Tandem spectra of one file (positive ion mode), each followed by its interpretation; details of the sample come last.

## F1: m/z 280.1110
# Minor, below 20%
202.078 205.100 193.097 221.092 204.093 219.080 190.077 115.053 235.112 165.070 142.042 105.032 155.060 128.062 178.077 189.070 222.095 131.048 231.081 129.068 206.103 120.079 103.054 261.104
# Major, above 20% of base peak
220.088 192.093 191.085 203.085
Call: Tentative composition C12H19NNaO5+. This ion alone may not settle the call. Much of the strong signal is not assigned to this ion. Retention time: 4.9 min.

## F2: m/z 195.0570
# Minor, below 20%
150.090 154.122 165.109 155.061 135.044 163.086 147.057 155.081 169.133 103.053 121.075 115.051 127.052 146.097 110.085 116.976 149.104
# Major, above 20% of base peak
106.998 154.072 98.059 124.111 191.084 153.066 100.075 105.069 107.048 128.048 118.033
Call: Unassigned. Retention time: 5.0 min.

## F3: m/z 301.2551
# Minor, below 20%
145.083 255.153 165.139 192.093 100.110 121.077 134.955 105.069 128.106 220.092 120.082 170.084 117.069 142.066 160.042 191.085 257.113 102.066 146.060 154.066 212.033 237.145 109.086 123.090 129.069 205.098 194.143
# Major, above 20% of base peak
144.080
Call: Low-mass fragments fit 100.110 C6H14N+. Retention time: 5.0 min.

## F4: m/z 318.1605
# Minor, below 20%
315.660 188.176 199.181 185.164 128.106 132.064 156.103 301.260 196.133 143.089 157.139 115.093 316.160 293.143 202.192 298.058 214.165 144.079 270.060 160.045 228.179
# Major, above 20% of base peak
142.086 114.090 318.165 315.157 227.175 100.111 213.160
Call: Low-mass fragments fit 156.103 C8H14NO2+, 132.064 C5H10NO3+, 100.111 C6H14N+. Retention time: 5.1 min.

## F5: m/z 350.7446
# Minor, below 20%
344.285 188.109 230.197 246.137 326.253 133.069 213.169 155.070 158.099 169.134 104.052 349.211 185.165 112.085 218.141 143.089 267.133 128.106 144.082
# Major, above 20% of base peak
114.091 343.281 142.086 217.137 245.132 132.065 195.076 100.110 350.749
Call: Low-mass fragments fit 100.110 C6H14N+. Retention time: 5.2 min.

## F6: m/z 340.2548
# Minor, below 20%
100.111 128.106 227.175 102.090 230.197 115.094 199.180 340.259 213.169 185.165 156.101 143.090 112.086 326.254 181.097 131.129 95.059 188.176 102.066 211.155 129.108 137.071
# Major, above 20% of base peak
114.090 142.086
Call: Formula candidates: C18H34N3O3+ (92% of fragment height). Low-mass fragments fit 100.111 C6H14N+. Retention time: 5.3 min.

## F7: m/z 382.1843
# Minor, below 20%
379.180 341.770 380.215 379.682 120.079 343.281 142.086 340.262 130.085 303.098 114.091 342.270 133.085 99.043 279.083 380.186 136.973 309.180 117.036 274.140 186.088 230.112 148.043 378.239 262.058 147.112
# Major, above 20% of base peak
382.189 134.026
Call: Tentative composition C19H28NO7+. This scan alone may not settle the call. Retention time: 5.3 min.

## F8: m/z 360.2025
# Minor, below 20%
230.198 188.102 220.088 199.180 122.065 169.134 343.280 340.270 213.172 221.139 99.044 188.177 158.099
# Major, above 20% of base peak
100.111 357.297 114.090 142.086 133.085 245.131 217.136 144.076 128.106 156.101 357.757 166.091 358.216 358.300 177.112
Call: Low-mass fragments fit 169.134 C9H17N2O+, 100.111 C6H14N+. Retention time: 5.3 min.

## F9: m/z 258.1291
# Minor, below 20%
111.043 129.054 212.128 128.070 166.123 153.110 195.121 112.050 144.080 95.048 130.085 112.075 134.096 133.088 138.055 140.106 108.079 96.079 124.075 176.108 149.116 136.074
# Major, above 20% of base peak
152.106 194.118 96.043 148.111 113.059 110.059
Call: C12H20NO5+; most likely C12H19NO5 as [M+H]+. No structure assigned. Retention time: 5.3 min.
Peaks: m/z 95.048 C6H7O+ | m/z 96.043 C5H6NO+ | m/z 110.059 C6H8NO+ | m/z 111.043 C6H7O2+ | m/z 112.075 C6H10NO+ | m/z 113.059 C6H9O2+ | m/z 128.070 C6H10NO2+ | m/z 129.054 C6H9O3+ | m/z 130.085 C6H12NO2+ | m/z 138.055 C7H8NO2+ | m/z 148.111 C10H14N+ | m/z 152.106 C9H14NO+ | m/z 166.123 C10H16NO+ (C2H4O4 lost) | m/z 194.118 C11H16NO2+ (CH2O2 + H2O lost) | m/z 212.128 C11H18NO3+ (CH2O2 lost)

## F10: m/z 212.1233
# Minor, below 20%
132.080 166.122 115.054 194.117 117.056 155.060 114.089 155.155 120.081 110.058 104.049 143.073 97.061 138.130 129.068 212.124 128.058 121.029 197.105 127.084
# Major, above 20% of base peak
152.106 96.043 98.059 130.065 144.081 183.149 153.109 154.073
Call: Low-mass fragments fit 120.081 C8H10N+. Retention time: 5.4 min.

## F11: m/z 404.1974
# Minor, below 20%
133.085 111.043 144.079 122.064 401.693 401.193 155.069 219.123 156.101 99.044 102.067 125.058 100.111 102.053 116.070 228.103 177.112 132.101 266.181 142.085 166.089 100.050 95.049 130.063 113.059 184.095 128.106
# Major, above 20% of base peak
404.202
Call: Formula candidates: C21H30N3O3S+ (89% of fragment height). Low-mass fragments fit 116.070 C5H10NO2+, 102.053 C4H8NO2+, 100.111 C6H14N+. Retention time: 5.4 min.

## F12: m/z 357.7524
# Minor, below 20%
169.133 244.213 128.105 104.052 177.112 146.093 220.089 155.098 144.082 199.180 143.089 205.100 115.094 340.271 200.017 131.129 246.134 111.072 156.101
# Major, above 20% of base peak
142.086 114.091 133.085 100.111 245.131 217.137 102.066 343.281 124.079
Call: Low-mass fragments fit 131.129 C5H15N4+, 100.111 C6H14N+. Retention time: 5.4 min.

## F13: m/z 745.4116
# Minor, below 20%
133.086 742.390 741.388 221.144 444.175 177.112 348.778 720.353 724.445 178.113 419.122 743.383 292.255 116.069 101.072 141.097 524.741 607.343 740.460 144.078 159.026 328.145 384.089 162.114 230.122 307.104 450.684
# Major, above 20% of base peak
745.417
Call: Tentative composition C32H66NaO17+. This ion alone may not settle the call. Retention time: 5.4 min.

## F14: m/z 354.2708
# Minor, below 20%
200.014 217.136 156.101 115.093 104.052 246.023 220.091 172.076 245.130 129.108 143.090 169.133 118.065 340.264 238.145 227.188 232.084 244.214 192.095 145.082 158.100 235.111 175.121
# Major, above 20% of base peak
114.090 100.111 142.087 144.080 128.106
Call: Formula candidates: C19H36N3O3+ (62% of fragment height). Low-mass fragments fit 100.111 C6H14N+. Retention time: 5.4 min.

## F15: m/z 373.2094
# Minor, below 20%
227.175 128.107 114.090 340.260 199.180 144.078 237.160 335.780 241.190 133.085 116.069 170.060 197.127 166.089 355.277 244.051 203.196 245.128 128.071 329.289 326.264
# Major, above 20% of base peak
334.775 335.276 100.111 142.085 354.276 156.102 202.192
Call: Low-mass fragments fit 116.069 C5H10NO2+, 100.111 C6H14N+. Retention time: 5.5 min.

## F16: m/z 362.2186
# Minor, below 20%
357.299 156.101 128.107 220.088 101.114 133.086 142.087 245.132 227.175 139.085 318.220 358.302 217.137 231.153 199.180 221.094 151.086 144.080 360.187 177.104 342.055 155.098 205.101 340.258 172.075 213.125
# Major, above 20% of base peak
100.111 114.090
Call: Low-mass fragments fit 142.087 C7H12NO2+, 100.111 C6H14N+. Retention time: 5.5 min.

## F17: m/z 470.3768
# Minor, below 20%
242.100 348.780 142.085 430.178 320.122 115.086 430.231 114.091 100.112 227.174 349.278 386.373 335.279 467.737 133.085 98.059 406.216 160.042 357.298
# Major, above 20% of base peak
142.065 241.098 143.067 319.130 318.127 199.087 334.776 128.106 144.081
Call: Low-mass fragments fit 115.086 C5H11N2O+, 100.112 C6H14N+. Retention time: 5.5 min.

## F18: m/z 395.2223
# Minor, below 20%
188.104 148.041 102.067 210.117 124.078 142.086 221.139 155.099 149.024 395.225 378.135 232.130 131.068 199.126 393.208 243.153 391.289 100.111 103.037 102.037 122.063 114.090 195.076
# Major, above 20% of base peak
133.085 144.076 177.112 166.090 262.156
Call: Low-mass fragments fit 103.037 C4H7O3+, 100.111 C6H14N+. Retention time: 5.5 min.

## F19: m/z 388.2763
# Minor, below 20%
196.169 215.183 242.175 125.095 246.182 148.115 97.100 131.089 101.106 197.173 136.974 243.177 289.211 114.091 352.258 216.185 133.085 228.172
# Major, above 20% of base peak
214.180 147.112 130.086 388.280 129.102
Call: C19H38N3O5+; most likely C19H37N3O5 as [M+H]+. No structure assigned. This scan alone may not settle the call. Retention time: 5.5 min.
Peaks: m/z 97.100 C7H13+ | m/z 125.095 C8H13O+ | m/z 129.102 C6H13N2O+ | m/z 130.086 C6H12NO2+ | m/z 147.112 C6H15N2O2+ | m/z 196.169 C12H22NO+ | m/z 214.180 C12H24NO2+ | m/z 242.175 C13H24NO3+ | m/z 388.280 precursor
Chance of each structure for C19H37N3O5 [M+H]+: CCCCCC(O)CC(=O)NC(C(=O)NC(CCCCN)C(=O)O)C(C)C (in silico) (14%) | something else (86%)

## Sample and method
Sample origin: Photorhabdus or Xenorhabdus
Instrument: impact
Study design: A screen of 114 Photorhabdus and Xenorhabdus strains from Thailand, each extracted with methanol after growth in two different media. The aim is to profile the secondary metabolites of the strains.
Preparation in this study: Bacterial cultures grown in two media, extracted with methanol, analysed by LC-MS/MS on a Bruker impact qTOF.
Extract: methanol
Method: Bruker impact qTOF LC-MS/MS
Material: bacterial culture extract
Dataset: PhotoXeno Thai screen
Keywords: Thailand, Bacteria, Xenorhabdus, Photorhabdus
